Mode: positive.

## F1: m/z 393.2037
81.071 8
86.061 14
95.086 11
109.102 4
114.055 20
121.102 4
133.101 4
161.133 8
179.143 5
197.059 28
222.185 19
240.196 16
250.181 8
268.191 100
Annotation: By mass alone: 161.133 C12H17+, 114.055 C5H8NO2+, 95.086 C7H11+, 86.061 C4H8NO+, 81.071 C6H9+. Tentative formulas, best first: C17H33N2O6S+, score 0.17; C20H29N2O6+, score 0.13. Retention 5.3 min.

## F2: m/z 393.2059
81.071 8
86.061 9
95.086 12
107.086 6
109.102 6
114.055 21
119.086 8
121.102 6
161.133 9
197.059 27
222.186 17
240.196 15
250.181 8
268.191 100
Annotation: Tentative formulas, best first: C17H33N2O6S+, score 0.56. If right, neutral C17H32N2O6S, [M+H]+. Assuming C17H33N2O6S+: fragments: 268.191 C15H26NO3+, 250.181 C15H24NO2+, 240.196 C14H26NO2+, 222.186 C14H24NO+, 197.059 C5H13N2O4S+, 161.133 C12H17+, 121.102 C9H13+, 119.086 C9H11+, 114.055 C5H8NO2+, 109.102 C8H13+, 107.086 C8H11+, 95.086 C7H11+, 86.061 C4H8NO+, 81.071 C6H9+. Retention 5.4 min.

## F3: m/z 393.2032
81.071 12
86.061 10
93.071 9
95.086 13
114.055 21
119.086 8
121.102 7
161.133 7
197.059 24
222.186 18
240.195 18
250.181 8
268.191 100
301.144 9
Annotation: By mass alone: 161.133 C12H17+, 121.102 C9H13+, 119.086 C9H11+, 114.055 C5H8NO2+, 95.086 C7H11+, 93.071 C7H9+, 86.061 C4H8NO+, 81.071 C6H9+. Retention 5.4 min.

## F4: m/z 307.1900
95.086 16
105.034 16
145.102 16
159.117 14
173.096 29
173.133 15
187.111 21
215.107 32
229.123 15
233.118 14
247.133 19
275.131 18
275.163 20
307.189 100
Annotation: By mass alone: 173.133 C13H17+, 159.117 C12H15+, 145.102 C11H13+, 95.086 C7H11+. Retention 5.5 min.

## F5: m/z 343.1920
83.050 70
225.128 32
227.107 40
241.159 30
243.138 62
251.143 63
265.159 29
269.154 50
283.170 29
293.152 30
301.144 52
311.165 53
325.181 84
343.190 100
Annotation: Best ion formula, uncertain: C21H27O4+. Confidence 0.63. Retention 5.5 min.
Annotated peaks: m/z 343.190 C21H27O4+ precursor; m/z 325.181 C21H25O3+ (loss of H2O); m/z 311.165 C20H23O3+ (loss of CH4O); m/z 301.144 C18H21O4+ (loss of C3H6); m/z 283.170 C19H23O2+ (loss of C2H4O2); m/z 269.154 C18H21O2+ (loss of C3H6O2); m/z 265.159 C19H21O+ (loss of C2H6O3); m/z 251.143 C18H19O+ (loss of C3H8O3); m/z 243.138 C16H19O2+; m/z 241.159 C17H21O+; m/z 227.107 C15H15O2+; m/z 225.128 C16H17O+; m/z 83.050 C5H7O+

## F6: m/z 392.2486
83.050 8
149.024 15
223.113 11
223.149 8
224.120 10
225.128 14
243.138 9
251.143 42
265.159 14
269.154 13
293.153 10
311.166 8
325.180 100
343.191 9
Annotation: By mass alone: 83.050 C5H7O+. Retention 5.5 min.

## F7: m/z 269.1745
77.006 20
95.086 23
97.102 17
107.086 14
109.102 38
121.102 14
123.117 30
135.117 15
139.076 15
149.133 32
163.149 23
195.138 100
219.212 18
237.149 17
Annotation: C15H25O4+; most likely C15H24O4 as [M+H]+. No structure assigned. Confidence 0.88. Retention 5.5 min.
Annotated peaks: m/z 237.149 C14H21O3+ (loss of CH4O); m/z 195.138 C12H19O2+ (loss of C3H6O2); m/z 163.149 C12H19+; m/z 149.133 C11H17+; m/z 139.076 C8H11O2+; m/z 135.117 C10H15+; m/z 123.117 C9H15+; m/z 121.102 C9H13+; m/z 109.102 C8H13+; m/z 107.086 C8H11+; m/z 97.102 C7H13+; m/z 95.086 C7H11+

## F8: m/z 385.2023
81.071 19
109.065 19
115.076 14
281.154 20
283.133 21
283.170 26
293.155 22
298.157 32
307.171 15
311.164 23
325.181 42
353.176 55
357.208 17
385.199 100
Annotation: Precursor loses CO to 357.208, C2H4O2 to 325.181. Tentative formulas, best first: C23H29O5+, score 0.58. Assuming C23H29O5+: assigned ions: 357.208 C22H29O4+, 353.176 C22H25O4+, 325.181 C21H25O3+, 311.164 C20H23O3+, 307.171 C21H23O2+, 293.155 C20H21O2+, 283.170 C19H23O2+, 283.133 C18H19O3+, 281.154 C19H21O2+, 115.076 C6H11O2+, 109.065 C7H9O+, 81.071 C6H9+. Retention 5.6 min.

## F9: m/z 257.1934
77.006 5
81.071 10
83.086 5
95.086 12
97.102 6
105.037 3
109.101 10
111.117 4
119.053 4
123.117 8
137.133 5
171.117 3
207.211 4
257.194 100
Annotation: C15H29OS+; most likely C15H28OS as [M+H]+. No structure assigned. Confidence 0.85. Retention 5.9 min.
Annotated peaks: m/z 257.194 C15H29OS+ precursor; m/z 207.211 C15H27+ (loss of H2OS); m/z 137.133 C10H17+; m/z 123.117 C9H15+; m/z 119.053 C5H11OS+; m/z 111.117 C8H15+; m/z 109.101 C8H13+; m/z 105.037 C4H9OS+; m/z 97.102 C7H13+; m/z 95.086 C7H11+; m/z 83.086 C6H11+; m/z 81.071 C6H9+; m/z 77.006 C2H5OS+

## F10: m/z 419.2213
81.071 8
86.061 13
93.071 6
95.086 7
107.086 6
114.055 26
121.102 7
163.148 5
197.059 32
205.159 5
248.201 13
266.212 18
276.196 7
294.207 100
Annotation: Tentative formulas, best first: C19H35N2O6S+, score 0.53. If right, neutral C19H34N2O6S, [M+H]+. Assuming C19H35N2O6S+: assigned ions: 294.207 C17H28NO3+, 276.196 C17H26NO2+, 266.212 C16H28NO2+, 248.201 C16H26NO+, 205.159 C14H21O+, 197.059 C5H13N2O4S+, 163.148 C12H19+, 121.102 C9H13+, 114.055 C5H8NO2+, 107.086 C8H11+, 95.086 C7H11+, 93.071 C7H9+, 86.061 C4H8NO+, 81.071 C6H9+. Retention 6.0 min.

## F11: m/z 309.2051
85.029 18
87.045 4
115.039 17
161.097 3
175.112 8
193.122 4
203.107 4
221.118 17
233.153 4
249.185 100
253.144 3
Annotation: C18H29O4+; most likely C18H28O4 as [M+H]+. No structure assigned. Confidence 0.87. Retention 6.2 min.
Annotated peaks: m/z 249.185 C16H25O2+ (loss of C2H4O2); m/z 221.118 C13H17O3+ (loss of C5H12O); m/z 175.112 C12H15O+; m/z 115.039 C5H7O3+; m/z 85.029 C4H5O2+

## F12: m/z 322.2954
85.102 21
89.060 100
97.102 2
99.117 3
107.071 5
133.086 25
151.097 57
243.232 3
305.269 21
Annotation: [M+NH4]+ of C17H36O4; a weak lead is 2-[2-(2-undecoxyethoxy)ethoxy]ethanol, CCCCCCCCCCCOCCOCCOCCO or something close to it. Confidence 0.69. Retention 6.7 min.
Ranked candidates for C17H36O4 [M+NH4]+: 2-[2-(2-undecoxyethoxy)ethoxy]ethanol, CCCCCCCCCCCOCCOCCOCCO: 0.69; 2-[2-[2-(9-methyldecoxy)ethoxy]ethoxy]ethanol, CC(C)CCCCCCCCOCCOCCOCCO: 0.07; not listed: 0.24
Annotated peaks: m/z 305.269 C17H37O4+ (loss of NH3); m/z 151.097 C6H15O4+; m/z 107.071 C4H11O3+; m/z 85.102 C6H13+

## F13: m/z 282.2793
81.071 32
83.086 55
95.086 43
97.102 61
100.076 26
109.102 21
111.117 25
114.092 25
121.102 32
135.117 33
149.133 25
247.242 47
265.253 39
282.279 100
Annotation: Tentatively the lipid FA 18:1 amide (C18H35NO, [M+H]+). Confidence 0.52. Retention 8.4 min.
Annotated peaks: m/z 282.279 C18H36NO+ precursor; m/z 265.253 C18H33O+ (loss of NH3); m/z 247.242 C18H31+ (loss of H2O + NH3); m/z 149.133 C11H17+; m/z 135.117 C10H15+; m/z 121.102 C9H13+; m/z 114.092 C6H12NO+; m/z 111.117 C8H15+; m/z 109.102 C8H13+; m/z 100.076 C5H10NO+; m/z 97.102 C7H13+; m/z 95.086 C7H11+; m/z 83.086 C6H11+; m/z 81.071 C6H9+

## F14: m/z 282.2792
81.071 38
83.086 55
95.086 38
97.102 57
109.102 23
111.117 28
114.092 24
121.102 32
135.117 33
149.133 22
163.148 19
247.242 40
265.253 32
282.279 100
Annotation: Tentatively the lipid FA 18:1 amide (C18H35NO, [M+H]+). Confidence 0.52. Retention 8.5 min.
Annotated peaks: m/z 282.279 C18H36NO+ precursor; m/z 265.253 C18H33O+ (loss of NH3); m/z 247.242 C18H31+ (loss of H2O + NH3); m/z 149.133 C11H17+; m/z 135.117 C10H15+; m/z 121.102 C9H13+; m/z 114.092 C6H12NO+; m/z 111.117 C8H15+; m/z 109.102 C8H13+; m/z 97.102 C7H13+; m/z 95.086 C7H11+; m/z 83.086 C6H11+; m/z 81.071 C6H9+

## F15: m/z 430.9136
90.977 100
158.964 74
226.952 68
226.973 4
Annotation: Reads as salt cluster ion (C6H6O12Na7+). Confidence 0.84. Retention 9.0 min.

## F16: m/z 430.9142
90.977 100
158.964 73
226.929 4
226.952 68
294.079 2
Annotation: Reads as salt cluster ion (C6H6O12Na7+). Confidence 0.84. Retention 9.2 min.

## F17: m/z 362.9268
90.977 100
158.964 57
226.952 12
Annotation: Reads as salt cluster ion (C5H5O10Na6+). Confidence 0.94. Retention 9.2 min.

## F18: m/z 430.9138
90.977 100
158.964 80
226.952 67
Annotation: Reads as salt cluster ion (C6H6O12Na7+). Confidence 0.84. Retention 9.3 min.

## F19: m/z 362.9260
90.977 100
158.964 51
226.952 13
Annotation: Reads as salt cluster ion (C5H5O10Na6+). Confidence 0.94. Retention 9.3 min.

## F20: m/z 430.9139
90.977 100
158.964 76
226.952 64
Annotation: Reads as salt cluster ion (C6H6O12Na7+). Confidence 0.84. Retention 9.4 min.

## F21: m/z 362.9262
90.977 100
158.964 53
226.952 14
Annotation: Reads as salt cluster ion (C5H5O10Na6+). Confidence 0.94. Retention 9.4 min.

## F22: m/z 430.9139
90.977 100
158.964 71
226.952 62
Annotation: Reads as salt cluster ion (C6H6O12Na7+). Confidence 0.84. Retention 9.4 min.

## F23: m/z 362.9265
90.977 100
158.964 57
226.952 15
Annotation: Reads as salt cluster ion (C5H5O10Na6+). Confidence 0.94. Retention 9.5 min.

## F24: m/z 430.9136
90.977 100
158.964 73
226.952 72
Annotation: Reads as salt cluster ion (C6H6O12Na7+). Confidence 0.84. Retention 9.5 min.

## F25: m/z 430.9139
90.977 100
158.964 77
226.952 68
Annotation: Reads as salt cluster ion (C6H6O12Na7+). Confidence 0.84. Retention 9.6 min.

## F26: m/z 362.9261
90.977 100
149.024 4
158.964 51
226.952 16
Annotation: Reads as salt cluster ion (C5H5O10Na6+). Confidence 0.94. Retention 9.6 min.

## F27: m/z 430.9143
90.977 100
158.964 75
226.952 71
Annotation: Reads as salt cluster ion (C6H6O12Na7+). Confidence 0.84. Retention 9.7 min.

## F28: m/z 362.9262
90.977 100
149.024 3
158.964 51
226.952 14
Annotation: Reads as salt cluster ion (C5H5O10Na6+). Confidence 0.94. Retention 9.7 min.

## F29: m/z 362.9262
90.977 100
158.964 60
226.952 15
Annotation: Reads as salt cluster ion (C5H5O10Na6+). Confidence 0.94. Retention 9.8 min.

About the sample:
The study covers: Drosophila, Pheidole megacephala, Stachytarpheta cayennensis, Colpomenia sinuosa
Instrument: Q Exactive
Preparation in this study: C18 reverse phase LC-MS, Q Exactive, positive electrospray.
Sample: latitude and longitude as deposited: 21.63 N, 158.05 W; method: C18 reverse phase, positive mode, Q Exactive; extract: methanol (100%); material: seawater dissolved organic matter
Project: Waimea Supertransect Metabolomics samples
